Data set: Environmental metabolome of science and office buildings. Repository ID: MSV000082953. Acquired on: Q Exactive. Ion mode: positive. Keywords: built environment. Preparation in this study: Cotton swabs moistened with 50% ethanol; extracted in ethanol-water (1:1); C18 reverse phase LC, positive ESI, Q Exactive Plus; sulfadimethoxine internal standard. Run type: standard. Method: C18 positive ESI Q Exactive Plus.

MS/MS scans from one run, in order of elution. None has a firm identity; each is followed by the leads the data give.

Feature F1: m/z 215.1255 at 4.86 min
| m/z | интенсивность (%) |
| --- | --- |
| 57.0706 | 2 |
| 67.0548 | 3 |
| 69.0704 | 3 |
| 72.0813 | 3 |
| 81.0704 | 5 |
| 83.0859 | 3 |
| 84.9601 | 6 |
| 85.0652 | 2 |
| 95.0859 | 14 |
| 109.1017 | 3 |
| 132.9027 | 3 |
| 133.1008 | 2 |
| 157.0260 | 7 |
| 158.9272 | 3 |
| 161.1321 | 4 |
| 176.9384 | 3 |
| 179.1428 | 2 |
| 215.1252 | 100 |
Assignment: Best ion formula, uncertain: C9H20NaO4+. This scan alone may not settle the call.

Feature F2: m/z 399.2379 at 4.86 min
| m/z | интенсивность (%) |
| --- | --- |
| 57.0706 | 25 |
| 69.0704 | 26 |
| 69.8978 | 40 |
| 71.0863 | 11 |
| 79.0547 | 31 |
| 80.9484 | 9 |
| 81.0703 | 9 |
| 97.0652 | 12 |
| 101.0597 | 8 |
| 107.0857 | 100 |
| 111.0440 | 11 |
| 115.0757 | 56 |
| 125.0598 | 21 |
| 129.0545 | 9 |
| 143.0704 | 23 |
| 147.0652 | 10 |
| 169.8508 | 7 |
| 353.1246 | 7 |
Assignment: Best ion formula, uncertain: C21H35O7+.
Peak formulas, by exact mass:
m/z 57.0706 C4H9+
m/z 69.0704 C5H9+
m/z 71.0863 C5H11+
m/z 79.0547 C6H7+
m/z 81.0703 C6H9+
m/z 97.0652 C6H9O+
m/z 101.0597 C5H9O2+
m/z 107.0857 C8H11+
m/z 111.0440 C6H7O2+
m/z 115.0757 C6H11O2+
m/z 125.0598 C7H9O2+
m/z 129.0545 C6H9O3+
m/z 143.0704 C7H11O3+
m/z 147.0652 C6H11O4+

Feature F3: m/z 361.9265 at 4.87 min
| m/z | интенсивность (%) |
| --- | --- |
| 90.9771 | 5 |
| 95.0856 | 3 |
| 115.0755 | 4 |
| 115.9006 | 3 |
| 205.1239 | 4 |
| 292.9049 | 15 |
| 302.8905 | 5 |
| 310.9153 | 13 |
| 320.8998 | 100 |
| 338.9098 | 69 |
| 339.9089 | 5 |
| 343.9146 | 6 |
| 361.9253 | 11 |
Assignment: Likely inorganic or metal-containing ion.

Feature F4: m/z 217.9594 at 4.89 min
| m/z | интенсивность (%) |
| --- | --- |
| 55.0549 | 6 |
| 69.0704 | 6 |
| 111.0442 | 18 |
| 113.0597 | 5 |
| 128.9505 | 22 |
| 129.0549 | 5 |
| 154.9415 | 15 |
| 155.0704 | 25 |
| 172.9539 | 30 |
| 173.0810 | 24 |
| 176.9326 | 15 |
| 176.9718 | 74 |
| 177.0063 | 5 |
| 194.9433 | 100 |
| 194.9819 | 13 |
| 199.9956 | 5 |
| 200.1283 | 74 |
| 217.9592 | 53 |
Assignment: Unknown.

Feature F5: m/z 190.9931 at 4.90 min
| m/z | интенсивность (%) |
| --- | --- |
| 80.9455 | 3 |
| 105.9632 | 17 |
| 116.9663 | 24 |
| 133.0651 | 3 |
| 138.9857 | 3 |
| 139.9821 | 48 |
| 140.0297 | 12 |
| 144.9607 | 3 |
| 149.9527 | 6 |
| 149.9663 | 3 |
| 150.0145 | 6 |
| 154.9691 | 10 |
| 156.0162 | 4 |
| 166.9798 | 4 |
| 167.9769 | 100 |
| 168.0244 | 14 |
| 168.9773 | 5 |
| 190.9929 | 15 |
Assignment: Likely inorganic or metal-containing ion.

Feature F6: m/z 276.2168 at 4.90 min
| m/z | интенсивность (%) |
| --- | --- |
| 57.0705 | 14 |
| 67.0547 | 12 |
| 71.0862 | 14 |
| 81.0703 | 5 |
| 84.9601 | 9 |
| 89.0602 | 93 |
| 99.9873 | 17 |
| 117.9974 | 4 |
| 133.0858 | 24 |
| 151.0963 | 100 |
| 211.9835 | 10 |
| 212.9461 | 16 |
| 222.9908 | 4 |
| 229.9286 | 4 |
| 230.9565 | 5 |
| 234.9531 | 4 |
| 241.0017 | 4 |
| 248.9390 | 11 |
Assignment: C14H30NO4+; most likely C14H26O4 as [M+NH4]+. No structure assigned.
Peak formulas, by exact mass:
m/z 57.0705 C4H9+
m/z 67.0547 C5H7+
m/z 71.0862 C5H11+
m/z 81.0703 C6H9+ (C8H21NO4 lost)
m/z 151.0963 C6H15O4+ (C8H15N lost)

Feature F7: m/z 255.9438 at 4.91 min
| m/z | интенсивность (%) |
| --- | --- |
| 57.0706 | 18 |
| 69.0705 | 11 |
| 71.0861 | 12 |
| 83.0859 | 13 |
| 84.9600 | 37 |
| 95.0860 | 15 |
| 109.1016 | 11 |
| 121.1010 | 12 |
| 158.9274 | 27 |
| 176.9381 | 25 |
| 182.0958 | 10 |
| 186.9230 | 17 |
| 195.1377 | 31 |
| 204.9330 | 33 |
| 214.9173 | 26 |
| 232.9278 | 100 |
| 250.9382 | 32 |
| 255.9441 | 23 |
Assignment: No annotation.

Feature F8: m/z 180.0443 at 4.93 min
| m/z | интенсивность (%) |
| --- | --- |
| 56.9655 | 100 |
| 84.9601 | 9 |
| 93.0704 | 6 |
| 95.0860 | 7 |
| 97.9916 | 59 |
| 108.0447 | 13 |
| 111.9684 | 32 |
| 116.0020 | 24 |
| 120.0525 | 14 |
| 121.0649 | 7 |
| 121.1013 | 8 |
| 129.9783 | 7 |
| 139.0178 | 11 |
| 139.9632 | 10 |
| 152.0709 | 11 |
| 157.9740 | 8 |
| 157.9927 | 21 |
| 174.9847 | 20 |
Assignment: Reads as calcium adduct ion (CaC6H10N3O+).

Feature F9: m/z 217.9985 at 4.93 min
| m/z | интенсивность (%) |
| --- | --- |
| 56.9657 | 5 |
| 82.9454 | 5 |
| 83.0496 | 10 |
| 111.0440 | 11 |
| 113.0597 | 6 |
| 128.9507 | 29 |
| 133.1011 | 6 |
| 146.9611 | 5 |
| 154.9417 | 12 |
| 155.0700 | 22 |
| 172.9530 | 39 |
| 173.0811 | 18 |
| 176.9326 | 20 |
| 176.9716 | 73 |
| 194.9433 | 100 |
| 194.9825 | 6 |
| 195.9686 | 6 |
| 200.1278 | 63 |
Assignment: No annotation.

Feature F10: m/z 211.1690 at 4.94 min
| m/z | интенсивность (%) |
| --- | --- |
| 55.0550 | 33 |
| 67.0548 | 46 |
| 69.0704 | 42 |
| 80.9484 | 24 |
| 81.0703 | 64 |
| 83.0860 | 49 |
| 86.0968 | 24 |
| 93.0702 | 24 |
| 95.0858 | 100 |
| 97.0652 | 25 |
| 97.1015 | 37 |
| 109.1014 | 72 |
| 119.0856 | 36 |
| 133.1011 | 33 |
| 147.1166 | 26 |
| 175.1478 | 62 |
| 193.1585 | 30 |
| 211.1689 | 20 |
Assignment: Neutral losses: H2O to 193.1585, 2 H2O to 175.1478. Low-mass fragments fit 109.1014 C8H13+, 97.1015 C7H13+, 97.0652 C6H9O+, 95.0858 C7H11+, 93.0702 C7H9+, 83.0860 C6H11+, 81.0703 C6H9+, 69.0704 C5H9+, 67.0548 C5H7+, 55.0550 C4H7+.

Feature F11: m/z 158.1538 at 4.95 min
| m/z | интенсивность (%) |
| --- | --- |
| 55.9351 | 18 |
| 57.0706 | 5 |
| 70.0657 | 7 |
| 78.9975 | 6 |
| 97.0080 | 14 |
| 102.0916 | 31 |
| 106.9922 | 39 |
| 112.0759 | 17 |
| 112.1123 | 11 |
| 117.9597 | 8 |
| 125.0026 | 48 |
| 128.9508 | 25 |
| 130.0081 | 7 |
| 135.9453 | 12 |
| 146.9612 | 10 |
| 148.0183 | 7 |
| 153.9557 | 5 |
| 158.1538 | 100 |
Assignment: Best ion formula, uncertain: C9H20NO+. Some main peaks are unassigned, so the spectrum may be mixed.

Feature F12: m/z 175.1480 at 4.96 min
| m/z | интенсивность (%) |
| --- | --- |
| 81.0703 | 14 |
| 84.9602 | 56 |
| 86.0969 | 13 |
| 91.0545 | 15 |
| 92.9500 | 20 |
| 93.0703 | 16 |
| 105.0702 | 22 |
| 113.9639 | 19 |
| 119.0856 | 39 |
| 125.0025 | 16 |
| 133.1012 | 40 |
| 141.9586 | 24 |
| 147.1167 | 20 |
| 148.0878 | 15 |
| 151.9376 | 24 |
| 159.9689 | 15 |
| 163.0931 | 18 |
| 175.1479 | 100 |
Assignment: Neutral losses: C2H4 to 147.1167, C3H6 to 133.1012, C4H8 to 119.0856. Low-mass fragments fit 147.1167 C11H15+, 133.1012 C10H13+, 119.0856 C9H11+, 105.0702 C8H9+, 93.0703 C7H9+, 91.0545 C7H7+, 81.0703 C6H9+. Commonly read as 91.0545 (benzyl or tropylium), though other structures fit.

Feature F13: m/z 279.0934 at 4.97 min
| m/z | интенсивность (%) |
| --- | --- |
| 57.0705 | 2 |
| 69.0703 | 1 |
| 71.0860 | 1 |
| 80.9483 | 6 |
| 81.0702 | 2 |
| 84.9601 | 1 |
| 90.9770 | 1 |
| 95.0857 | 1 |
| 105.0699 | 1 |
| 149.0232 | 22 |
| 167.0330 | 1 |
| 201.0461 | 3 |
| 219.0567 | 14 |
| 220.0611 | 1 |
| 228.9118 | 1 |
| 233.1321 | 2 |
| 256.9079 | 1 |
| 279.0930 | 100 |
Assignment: Best ion formula, uncertain: C18H16OP+.

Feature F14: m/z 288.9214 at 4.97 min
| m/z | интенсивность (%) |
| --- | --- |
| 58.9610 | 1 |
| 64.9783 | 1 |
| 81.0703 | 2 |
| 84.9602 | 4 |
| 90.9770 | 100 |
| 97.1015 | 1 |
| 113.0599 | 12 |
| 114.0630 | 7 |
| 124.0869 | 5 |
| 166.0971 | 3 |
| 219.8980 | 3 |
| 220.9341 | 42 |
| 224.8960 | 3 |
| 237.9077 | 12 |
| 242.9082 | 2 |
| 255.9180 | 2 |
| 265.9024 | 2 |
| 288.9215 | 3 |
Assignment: Likely inorganic or metal-containing ion.

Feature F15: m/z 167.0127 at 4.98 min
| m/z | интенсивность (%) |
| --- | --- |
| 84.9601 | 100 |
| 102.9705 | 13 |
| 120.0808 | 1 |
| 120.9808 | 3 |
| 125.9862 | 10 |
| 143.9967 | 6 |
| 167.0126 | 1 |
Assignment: Likely inorganic or metal-containing ion.

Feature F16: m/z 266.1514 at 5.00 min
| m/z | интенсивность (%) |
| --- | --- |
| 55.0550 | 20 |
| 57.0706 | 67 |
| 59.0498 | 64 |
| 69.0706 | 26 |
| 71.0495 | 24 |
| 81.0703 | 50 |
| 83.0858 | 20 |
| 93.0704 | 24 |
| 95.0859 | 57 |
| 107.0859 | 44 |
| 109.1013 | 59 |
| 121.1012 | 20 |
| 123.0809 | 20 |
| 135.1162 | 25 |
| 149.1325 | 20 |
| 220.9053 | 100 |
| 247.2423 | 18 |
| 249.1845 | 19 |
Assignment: Composition C13H25KNO2+; not identified further. Another ion of the same compound would help confirm this.
Peak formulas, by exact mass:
m/z 55.0550 C4H7+
m/z 57.0706 C4H9+
m/z 59.0498 C3H7O+
m/z 69.0706 C5H9+ (C8H16KNO2 lost)
m/z 71.0495 C4H7O+ (C9H18KNO lost)
m/z 81.0703 C6H9+ (C7H16KNO2 lost)
m/z 83.0858 C6H11+ (C7H14KNO2 lost)
m/z 93.0704 C7H9+ (C6H16KNO2 lost)
m/z 95.0859 C7H11+ (C6H14KNO2 lost)
m/z 107.0859 C8H11+ (C5H14KNO2 lost)
m/z 109.1013 C8H13+ (C5H12KNO2 lost)
m/z 121.1012 C9H13+ (C4H12KNO2 lost)
m/z 123.0809 C8H11O+ (C5H14KNO lost)
m/z 135.1162 C10H15+ (C3H10KNO2 lost)
m/z 149.1325 C11H17+ (C2H8KNO2 lost)

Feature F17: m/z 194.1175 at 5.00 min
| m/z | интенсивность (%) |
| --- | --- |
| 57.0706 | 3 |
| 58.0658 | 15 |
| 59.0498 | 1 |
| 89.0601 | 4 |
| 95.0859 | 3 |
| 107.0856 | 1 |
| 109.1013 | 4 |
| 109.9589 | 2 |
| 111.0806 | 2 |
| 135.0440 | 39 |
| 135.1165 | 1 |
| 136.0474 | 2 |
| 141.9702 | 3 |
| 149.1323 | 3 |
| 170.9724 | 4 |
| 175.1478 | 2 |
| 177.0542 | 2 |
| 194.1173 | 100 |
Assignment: C11H16NO2+; most likely C11H16NO2 as [M]+. No structure assigned.
Peak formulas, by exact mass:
m/z 57.0706 C4H9+ (C7H7NO2 lost)
m/z 58.0658 C3H8N+ (C8H8O2 lost)
m/z 95.0859 C7H11+ (C4H5NO2 lost)
m/z 109.1013 C8H13+ (C3H3NO2 lost)
m/z 111.0806 C7H11O+ (C4H5NO lost)
m/z 135.0440 C8H7O2+ (C3H9N lost)
m/z 194.1173 C11H16NO2+ (precursor)
Candidates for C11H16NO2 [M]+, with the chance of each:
(4-carboxyphenyl)methyl-trimethylazanium, C[N+](C)(C)Cc1ccc(C(=O)O)cc1: 46%
other: 54%

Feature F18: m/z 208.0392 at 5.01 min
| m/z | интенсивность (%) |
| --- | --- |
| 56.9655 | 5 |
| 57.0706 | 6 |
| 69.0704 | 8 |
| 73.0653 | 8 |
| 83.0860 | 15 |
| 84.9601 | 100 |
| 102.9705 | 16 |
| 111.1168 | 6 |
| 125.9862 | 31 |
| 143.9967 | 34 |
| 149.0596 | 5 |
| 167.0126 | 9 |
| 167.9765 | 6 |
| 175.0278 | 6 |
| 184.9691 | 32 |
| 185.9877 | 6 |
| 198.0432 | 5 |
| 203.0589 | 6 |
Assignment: Reads as calcium adduct ion (CaC7H10N3O2+).

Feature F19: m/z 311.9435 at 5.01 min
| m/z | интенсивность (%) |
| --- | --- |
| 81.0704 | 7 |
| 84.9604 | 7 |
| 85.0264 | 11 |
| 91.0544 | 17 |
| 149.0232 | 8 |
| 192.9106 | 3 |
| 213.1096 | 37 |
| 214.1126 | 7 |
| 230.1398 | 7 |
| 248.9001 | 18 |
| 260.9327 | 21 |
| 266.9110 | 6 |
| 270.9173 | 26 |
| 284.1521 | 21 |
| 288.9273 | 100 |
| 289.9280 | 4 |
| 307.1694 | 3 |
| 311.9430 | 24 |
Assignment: Likely inorganic or metal-containing ion.

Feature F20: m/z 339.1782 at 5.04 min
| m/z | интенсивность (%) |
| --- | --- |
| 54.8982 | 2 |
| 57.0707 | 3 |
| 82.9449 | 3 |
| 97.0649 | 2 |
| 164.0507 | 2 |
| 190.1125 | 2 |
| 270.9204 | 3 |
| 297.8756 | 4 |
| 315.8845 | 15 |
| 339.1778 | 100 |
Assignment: Composition C16H28NaO6+; not identified further. Another ion of the same compound would help confirm this.

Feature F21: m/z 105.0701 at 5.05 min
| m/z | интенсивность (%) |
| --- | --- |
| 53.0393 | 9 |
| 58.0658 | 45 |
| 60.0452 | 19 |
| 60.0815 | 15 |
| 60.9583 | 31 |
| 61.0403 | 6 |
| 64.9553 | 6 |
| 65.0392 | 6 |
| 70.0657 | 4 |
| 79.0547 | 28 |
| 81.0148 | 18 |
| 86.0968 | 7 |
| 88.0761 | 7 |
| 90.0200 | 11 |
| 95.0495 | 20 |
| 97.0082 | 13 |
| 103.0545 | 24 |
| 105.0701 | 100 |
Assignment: Low-mass fragments fit 103.0545 C8H7+, 79.0547 C6H7+, 65.0392 C5H5+, 53.0393 C4H5+.

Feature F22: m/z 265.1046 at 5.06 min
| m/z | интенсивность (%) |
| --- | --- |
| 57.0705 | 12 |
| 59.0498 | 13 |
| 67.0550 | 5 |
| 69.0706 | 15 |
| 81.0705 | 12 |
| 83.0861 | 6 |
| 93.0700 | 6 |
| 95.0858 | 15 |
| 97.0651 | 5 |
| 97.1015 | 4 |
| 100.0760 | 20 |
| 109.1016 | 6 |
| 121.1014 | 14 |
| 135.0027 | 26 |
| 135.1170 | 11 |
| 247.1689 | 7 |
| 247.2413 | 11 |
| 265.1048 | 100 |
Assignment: Low-mass fragments fit 135.1170 C10H15+, 121.1014 C9H13+, 109.1016 C8H13+, 100.0760 C5H10NO+, 97.1015 C7H13+, 97.0651 C6H9O+, 95.0858 C7H11+, 93.0700 C7H9+, 83.0861 C6H11+, 81.0705 C6H9+, 69.0706 C5H9+, 67.0550 C5H7+, 59.0498 C3H7O+, 57.0705 C4H9+.

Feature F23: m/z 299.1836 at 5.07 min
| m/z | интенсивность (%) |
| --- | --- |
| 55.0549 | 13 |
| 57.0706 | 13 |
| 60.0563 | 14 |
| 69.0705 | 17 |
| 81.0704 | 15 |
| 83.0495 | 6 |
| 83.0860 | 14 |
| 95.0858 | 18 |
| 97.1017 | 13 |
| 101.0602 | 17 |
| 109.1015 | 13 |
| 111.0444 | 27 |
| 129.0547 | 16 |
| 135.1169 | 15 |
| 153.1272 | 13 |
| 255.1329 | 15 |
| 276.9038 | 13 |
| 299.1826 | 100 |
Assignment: Neutral losses: C6H10O4 to 153.1272. Low-mass fragments fit 135.1169 C10H15+, 129.0547 C6H9O3+, 109.1015 C8H13+, 101.0602 C5H9O2+, 97.1017 C7H13+, 95.0858 C7H11+, 83.0860 C6H11+, 83.0495 C5H7O+, 81.0704 C6H9+, 69.0705 C5H9+, 57.0706 C4H9+, 55.0549 C4H7+.

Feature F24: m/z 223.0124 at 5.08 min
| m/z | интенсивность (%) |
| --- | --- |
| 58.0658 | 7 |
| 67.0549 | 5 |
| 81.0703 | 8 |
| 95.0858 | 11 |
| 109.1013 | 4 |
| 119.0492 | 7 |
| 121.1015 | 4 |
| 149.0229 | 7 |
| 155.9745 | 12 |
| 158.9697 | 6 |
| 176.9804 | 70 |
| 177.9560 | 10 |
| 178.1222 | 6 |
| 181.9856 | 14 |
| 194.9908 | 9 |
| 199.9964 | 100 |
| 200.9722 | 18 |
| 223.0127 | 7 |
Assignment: Low-mass fragments fit 58.0658 C3H8N+.

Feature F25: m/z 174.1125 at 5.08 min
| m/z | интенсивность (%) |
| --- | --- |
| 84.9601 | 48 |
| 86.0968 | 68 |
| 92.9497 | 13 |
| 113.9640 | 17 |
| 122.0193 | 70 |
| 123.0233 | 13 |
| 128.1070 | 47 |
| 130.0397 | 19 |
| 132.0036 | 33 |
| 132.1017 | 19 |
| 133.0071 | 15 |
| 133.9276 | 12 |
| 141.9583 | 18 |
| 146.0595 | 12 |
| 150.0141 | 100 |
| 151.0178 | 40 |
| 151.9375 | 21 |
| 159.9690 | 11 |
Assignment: C8H16NO3+; most likely C8H15NO3 as [M+H]+. No structure assigned. Some main peaks are unassigned, so the spectrum may be mixed.
